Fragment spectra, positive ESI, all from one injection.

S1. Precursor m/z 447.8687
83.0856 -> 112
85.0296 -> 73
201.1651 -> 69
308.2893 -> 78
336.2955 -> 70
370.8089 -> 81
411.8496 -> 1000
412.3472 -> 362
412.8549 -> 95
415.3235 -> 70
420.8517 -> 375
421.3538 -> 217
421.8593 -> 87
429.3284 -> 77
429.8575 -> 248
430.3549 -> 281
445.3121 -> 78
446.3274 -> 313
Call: Neutral losses: H2O to 429.8575. By mass alone: 83.0856 C6H11+. Elutes at 6.9 min.

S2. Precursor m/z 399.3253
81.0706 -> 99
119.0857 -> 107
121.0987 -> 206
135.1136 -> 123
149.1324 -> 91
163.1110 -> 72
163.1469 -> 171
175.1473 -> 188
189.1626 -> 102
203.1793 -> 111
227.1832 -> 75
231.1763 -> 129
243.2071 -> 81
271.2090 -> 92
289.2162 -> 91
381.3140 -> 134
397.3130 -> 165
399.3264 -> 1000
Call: Fragments: 381.3140 C27H41O+, 203.1793 C15H23+, 175.1473 C13H19+, 163.1469 C12H19+. Ion formula probably C27H43O2+. Elutes at 7.0 min.

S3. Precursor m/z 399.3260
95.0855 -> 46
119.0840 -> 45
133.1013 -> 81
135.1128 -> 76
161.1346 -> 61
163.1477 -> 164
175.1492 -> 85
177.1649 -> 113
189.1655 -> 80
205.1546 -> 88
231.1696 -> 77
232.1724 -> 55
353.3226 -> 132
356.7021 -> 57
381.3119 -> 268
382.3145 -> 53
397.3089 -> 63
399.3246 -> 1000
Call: The ion is C27H43O2+. A better scan would help confirm this. Elutes at 7.0 min.

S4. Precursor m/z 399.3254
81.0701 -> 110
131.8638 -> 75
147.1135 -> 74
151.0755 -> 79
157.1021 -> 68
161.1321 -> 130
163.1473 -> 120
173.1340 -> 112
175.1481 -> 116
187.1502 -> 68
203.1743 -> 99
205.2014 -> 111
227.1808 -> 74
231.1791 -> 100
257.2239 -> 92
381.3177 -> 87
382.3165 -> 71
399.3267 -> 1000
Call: Fragments: 163.1473 C12H19+, 161.1321 C12H17+. The ion is C27H43O2+. Elutes at 7.0 min.

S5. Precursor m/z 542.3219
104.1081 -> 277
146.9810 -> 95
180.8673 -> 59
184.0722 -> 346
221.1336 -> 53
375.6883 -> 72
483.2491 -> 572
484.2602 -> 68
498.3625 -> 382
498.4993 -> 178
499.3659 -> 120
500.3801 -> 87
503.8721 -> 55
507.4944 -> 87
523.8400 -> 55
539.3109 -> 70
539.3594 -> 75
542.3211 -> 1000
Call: The ion is C26H50NNaO7P+. Another ion of the same compound would help confirm this. Elutes at 7.0 min.

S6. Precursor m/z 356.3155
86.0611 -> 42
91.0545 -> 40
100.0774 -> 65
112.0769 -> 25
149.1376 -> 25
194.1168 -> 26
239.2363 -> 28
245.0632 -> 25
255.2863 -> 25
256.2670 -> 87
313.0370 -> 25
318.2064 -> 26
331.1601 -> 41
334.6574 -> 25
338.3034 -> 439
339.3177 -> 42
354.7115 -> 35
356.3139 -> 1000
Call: Fragment formulas: 338.3034 C21H40NO2+, 239.2363 C16H31O+, 91.0545 C7H7+. Likely formula C21H41NO3 ([M+H]+, ion C21H42NO3+). Elutes at 7.0 min.

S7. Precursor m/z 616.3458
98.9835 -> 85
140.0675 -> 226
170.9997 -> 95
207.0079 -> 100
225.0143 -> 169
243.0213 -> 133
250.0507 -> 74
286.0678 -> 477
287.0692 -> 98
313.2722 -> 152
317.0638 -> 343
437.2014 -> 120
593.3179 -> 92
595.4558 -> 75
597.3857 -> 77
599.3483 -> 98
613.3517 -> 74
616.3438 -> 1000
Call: Ion formula probably C27H55NO12P+. A better scan would help confirm this. Elutes at 7.0 min.

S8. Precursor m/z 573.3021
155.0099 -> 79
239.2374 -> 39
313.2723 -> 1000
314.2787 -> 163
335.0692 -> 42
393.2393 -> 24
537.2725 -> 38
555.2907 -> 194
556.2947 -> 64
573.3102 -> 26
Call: Fragment formulas: 555.2907 C25H48O11P+, 313.2723 C19H37O3+, 155.0099 C3H8O5P+. Likely the lipid LPI 16:0 (C25H49O12P, [M+H]+). Elutes at 7.0 min.

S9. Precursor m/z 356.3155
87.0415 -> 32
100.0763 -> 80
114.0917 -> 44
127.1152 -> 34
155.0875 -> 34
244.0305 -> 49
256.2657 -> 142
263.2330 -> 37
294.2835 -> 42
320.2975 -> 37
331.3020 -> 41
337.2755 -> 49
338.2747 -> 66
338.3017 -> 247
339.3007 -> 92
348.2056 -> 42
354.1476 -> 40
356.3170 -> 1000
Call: Fragment formulas: 114.0917 C6H12NO+, 100.0763 C5H10NO+. Ion formula probably C21H42NO3+. Elutes at 7.0 min.

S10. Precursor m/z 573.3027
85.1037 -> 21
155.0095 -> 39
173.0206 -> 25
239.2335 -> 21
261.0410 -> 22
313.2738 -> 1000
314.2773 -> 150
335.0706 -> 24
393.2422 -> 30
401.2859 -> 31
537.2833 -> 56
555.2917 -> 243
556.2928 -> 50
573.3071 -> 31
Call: Tentatively the lipid LPI 16:0 (C25H49O12P, [M+H]+). A better scan would help confirm this. Elutes at 7.1 min.

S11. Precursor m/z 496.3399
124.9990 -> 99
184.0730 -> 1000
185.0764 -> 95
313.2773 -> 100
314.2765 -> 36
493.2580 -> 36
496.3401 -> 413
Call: The ion is C24H51NO7P+. A better scan would help confirm this. Elutes at 7.1 min.

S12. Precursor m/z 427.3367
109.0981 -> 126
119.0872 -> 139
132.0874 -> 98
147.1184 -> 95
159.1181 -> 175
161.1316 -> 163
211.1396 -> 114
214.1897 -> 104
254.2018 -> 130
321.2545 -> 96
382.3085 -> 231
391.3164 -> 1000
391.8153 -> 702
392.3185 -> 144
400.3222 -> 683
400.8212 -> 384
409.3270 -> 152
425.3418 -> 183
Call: Neutral losses: 2 H2O to 391.3164. By mass alone: 161.1316 C12H17+. Elutes at 7.1 min.

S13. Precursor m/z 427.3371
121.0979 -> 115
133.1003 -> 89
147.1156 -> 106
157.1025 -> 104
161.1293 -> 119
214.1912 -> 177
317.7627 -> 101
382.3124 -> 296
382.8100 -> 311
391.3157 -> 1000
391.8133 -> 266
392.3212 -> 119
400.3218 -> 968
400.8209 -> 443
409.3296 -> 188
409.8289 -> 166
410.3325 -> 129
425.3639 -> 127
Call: Neutral losses: 2 H2O to 391.3157. By mass alone: 133.1003 C10H13+. Elutes at 7.1 min.

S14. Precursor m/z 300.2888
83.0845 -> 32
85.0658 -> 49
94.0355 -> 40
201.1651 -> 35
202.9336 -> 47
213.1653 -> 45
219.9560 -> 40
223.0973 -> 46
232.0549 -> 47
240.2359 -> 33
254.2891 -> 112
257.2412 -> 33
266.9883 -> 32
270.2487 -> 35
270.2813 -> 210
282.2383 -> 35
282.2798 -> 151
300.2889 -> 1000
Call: The ion is C18H38NO2+. Elutes at 7.2 min.

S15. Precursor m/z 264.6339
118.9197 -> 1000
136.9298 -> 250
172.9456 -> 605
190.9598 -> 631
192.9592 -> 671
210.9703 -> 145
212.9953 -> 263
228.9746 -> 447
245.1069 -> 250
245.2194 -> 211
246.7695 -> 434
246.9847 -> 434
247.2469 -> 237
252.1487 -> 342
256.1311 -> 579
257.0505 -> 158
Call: Reads as inorganic or metal-containing ion. Elutes at 7.2 min.

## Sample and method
Sample origin: Mus musculus
Acquired on: Bruker impact HD (Q-TOF)
Time: embryonic day 17.5
Material: feces
Title: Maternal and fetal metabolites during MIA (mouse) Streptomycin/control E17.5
